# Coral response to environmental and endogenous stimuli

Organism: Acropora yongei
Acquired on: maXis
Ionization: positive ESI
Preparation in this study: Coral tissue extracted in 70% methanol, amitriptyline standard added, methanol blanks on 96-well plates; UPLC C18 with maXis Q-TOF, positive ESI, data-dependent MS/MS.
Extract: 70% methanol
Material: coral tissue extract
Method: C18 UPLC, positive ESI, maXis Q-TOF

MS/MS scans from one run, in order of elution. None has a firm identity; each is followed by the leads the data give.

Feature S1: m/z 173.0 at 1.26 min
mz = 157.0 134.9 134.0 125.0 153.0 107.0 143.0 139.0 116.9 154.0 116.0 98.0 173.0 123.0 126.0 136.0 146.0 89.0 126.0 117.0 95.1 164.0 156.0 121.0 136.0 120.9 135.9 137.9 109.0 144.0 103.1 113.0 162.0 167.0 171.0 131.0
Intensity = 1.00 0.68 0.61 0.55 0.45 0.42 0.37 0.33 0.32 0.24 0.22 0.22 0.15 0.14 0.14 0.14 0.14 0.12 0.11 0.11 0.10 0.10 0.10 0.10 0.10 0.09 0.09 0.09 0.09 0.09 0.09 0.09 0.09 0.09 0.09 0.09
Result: Likely inorganic or metal-containing ion. Estimated probability 0.80.

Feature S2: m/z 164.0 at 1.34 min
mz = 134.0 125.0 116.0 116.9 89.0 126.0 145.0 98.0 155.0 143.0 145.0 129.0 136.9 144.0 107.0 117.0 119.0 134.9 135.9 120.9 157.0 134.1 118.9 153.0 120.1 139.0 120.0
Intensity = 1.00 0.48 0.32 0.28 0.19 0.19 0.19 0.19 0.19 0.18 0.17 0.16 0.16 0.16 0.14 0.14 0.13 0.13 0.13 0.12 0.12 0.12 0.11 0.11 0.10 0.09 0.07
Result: Likely inorganic or metal-containing ion. Estimated probability 0.80.

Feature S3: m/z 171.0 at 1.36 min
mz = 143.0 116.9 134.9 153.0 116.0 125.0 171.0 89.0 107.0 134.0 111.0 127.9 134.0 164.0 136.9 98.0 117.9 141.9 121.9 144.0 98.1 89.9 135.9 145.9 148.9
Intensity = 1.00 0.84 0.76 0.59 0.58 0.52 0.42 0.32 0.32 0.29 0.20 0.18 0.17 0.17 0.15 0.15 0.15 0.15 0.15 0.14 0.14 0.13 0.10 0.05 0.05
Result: Likely inorganic or metal-containing ion. This scan alone may not settle the call. Estimated probability 0.68.

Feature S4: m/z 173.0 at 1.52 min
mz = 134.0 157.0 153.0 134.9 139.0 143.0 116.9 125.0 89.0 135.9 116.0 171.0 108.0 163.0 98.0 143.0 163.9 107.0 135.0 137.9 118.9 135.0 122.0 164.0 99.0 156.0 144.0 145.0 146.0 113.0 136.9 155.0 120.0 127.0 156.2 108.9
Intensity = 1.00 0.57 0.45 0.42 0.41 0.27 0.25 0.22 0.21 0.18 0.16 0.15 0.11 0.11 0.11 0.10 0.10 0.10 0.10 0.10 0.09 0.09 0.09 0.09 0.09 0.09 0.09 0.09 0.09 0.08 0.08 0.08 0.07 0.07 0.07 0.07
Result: Likely inorganic or metal-containing ion. Estimated probability 0.80.

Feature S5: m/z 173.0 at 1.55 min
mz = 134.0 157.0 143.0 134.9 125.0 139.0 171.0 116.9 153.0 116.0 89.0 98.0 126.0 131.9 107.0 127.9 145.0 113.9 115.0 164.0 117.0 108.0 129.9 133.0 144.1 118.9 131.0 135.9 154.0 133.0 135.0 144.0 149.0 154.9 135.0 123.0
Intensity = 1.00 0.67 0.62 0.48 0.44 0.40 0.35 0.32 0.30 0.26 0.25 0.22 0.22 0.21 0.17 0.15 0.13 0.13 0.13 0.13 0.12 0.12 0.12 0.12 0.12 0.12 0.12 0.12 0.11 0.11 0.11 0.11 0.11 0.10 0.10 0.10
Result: Likely inorganic or metal-containing ion. This scan alone may not settle the call. Estimated probability 0.78.

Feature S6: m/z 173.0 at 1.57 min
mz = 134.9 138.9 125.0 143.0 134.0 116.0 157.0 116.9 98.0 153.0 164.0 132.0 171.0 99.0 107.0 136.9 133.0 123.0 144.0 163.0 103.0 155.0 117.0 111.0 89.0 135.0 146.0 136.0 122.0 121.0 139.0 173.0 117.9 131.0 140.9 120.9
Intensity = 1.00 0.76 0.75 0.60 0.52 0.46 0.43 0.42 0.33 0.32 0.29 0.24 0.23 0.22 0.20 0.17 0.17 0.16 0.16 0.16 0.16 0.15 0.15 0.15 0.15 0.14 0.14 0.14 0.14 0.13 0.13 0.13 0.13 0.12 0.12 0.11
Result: Likely inorganic or metal-containing ion. This scan alone may not settle the call. Estimated probability 0.78.

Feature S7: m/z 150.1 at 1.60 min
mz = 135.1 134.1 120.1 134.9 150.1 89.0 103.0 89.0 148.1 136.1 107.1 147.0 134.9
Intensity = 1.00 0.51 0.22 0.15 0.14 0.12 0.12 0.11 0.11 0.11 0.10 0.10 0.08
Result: Best ion formula, uncertain: C10H16N+. This scan alone may not settle the call. Estimated probability 0.60.

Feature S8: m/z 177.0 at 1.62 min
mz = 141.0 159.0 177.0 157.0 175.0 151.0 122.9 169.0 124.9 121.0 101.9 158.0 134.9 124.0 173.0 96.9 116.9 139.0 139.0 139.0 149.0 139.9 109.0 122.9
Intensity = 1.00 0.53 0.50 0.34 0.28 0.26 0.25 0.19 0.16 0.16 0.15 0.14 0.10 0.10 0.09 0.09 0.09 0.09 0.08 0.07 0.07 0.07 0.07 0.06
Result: Likely inorganic or metal-containing ion. Estimated probability 0.80.

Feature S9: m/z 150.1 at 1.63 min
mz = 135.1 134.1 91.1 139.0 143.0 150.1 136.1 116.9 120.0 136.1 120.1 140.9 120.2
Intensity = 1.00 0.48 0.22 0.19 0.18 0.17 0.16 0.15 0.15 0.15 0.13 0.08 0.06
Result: Best ion formula, uncertain: C10H16N+. This scan alone may not settle the call. Estimated probability 0.81.

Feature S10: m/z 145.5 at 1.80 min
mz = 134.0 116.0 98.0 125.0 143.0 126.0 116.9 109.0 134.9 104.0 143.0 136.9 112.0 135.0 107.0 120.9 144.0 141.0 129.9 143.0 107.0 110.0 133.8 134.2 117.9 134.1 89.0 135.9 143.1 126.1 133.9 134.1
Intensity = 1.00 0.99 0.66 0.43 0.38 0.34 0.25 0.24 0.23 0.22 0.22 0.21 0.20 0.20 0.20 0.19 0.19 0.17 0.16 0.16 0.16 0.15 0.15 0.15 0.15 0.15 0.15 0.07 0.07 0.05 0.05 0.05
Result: Likely inorganic or metal-containing ion. This scan alone may not settle the call. Estimated probability 0.59.

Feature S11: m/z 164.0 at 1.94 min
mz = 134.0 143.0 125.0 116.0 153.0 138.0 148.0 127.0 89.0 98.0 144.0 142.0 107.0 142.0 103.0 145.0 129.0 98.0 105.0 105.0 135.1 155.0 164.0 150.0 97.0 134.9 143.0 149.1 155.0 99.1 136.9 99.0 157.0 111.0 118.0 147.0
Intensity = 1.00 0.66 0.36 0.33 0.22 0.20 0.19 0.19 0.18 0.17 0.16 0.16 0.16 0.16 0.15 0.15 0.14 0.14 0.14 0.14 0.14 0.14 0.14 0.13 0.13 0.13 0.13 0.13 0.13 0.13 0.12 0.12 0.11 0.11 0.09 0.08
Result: Likely inorganic or metal-containing ion. This scan alone may not settle the call. Estimated probability 0.76.

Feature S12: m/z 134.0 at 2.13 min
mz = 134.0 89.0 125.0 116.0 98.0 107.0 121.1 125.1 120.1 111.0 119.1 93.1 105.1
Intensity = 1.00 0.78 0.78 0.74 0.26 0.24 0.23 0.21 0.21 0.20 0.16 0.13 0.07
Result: Likely inorganic or metal-containing ion. Estimated probability 0.80.

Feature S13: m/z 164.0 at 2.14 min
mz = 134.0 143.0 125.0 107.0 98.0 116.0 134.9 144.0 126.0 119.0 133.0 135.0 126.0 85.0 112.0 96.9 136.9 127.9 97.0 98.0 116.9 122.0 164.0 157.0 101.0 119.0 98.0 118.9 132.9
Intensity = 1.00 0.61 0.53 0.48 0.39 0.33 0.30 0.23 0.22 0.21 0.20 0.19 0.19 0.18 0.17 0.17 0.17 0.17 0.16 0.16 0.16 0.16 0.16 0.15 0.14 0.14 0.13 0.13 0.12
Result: Likely inorganic or metal-containing ion. Estimated probability 0.80.

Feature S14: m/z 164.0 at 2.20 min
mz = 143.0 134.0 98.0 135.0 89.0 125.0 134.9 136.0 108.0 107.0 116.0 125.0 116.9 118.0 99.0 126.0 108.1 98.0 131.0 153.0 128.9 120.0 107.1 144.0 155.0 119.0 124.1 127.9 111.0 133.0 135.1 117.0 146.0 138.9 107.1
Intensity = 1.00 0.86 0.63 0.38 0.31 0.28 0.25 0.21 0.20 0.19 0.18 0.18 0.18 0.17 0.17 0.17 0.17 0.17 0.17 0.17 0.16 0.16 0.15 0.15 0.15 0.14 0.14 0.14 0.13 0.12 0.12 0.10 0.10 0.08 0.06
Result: Likely inorganic or metal-containing ion. This scan alone may not settle the call. Estimated probability 0.78.

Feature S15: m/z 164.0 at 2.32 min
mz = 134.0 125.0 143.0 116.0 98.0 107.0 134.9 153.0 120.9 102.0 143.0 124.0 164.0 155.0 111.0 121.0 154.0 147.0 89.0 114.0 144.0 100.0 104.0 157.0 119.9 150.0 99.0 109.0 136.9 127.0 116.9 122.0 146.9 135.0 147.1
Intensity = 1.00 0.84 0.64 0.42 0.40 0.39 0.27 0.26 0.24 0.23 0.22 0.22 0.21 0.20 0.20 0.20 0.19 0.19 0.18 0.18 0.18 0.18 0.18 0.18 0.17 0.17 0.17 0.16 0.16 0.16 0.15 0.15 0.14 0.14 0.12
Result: Likely inorganic or metal-containing ion. Estimated probability 0.80.

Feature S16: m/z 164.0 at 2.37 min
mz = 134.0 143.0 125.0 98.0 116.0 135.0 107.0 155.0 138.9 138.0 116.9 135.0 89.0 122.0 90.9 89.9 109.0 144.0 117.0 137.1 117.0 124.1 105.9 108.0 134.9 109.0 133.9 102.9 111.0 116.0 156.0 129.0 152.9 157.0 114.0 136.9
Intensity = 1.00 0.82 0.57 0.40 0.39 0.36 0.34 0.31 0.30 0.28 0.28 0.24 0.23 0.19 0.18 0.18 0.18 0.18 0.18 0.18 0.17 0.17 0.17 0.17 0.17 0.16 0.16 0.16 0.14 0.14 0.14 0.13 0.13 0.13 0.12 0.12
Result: Likely inorganic or metal-containing ion. This scan alone may not settle the call. Estimated probability 0.77.
